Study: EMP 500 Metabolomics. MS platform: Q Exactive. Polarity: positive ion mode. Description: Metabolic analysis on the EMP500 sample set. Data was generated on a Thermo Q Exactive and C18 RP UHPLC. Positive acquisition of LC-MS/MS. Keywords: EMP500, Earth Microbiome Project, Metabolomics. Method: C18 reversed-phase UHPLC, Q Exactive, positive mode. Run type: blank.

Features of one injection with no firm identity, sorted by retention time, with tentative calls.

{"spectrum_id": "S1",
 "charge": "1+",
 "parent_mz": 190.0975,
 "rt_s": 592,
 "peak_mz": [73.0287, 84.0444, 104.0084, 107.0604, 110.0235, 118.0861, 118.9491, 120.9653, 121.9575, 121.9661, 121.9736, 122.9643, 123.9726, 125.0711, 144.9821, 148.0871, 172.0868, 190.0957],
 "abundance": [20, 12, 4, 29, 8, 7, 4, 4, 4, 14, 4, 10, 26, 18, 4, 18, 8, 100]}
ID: Neutral losses: H2O to 172.0868, C2H2O to 148.0871. Small ions: 172.0868 C10H10N3+, 107.0604 C6H7N2+, 84.0444 C4H6NO+. Possible markers: 84.0444 (glutamate or glutamine fragment).

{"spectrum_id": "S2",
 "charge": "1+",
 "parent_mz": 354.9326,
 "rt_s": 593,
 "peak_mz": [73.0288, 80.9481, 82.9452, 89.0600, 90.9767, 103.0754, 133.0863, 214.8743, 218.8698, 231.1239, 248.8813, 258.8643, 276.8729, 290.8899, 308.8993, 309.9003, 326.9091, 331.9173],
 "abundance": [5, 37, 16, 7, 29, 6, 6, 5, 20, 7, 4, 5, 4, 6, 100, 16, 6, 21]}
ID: Reads as inorganic or metal-containing ion.

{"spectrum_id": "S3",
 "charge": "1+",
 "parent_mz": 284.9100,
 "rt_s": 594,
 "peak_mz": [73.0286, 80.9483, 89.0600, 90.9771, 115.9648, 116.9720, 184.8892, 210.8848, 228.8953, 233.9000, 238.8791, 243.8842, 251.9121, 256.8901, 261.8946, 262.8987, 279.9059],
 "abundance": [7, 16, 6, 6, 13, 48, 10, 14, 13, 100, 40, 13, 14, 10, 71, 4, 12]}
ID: Reads as inorganic or metal-containing ion.

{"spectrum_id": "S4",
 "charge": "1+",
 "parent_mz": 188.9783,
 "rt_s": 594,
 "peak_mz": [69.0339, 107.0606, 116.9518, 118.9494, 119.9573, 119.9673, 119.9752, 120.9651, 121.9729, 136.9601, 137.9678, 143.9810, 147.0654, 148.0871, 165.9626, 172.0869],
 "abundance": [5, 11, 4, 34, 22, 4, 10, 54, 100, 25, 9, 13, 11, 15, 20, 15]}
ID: Reads as inorganic or metal-containing ion.

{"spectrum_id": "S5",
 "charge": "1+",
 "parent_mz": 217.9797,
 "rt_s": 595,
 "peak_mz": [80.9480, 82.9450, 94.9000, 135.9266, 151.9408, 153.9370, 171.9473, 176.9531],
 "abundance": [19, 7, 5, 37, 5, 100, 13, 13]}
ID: Reads as inorganic or metal-containing ion.

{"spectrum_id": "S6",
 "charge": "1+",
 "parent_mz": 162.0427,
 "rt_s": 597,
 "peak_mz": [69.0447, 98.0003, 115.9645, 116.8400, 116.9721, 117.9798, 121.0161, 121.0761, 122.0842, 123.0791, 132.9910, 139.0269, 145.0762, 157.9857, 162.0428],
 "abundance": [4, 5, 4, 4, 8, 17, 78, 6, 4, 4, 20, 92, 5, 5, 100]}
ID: Best ion formula, uncertain: C6H9KN3+. Another ion of the same compound would help confirm this.

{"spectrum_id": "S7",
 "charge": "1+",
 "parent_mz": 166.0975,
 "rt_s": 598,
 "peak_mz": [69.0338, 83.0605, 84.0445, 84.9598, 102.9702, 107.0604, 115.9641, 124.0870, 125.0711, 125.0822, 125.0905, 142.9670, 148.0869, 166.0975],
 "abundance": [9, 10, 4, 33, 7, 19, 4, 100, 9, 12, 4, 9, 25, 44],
 "ion": ["C4H5O+ (loss of C4H7N3)", "C4H7N2+ (loss of C4H5NO)", "C4H6NO+ (loss of C4H6N2)", "", "", "C6H7N2+ (loss of C2H5NO)", "", "C6H10N3+ (loss of C2H2O)", "C6H9N2O+ (loss of C2H3N)", "", "", "", "C8H10N3+ (loss of H2O)", "precursor"]}
ID: Ion C8H12N3O+, likely [M+H]+ of C8H11N3O; structure open.

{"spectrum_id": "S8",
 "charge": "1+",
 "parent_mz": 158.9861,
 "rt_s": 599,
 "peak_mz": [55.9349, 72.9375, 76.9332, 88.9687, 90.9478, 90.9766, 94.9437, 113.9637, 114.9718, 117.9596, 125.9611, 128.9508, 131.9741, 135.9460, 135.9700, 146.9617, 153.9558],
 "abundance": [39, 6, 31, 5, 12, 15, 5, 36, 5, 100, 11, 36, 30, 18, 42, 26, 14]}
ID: Reads as inorganic or metal-containing ion.
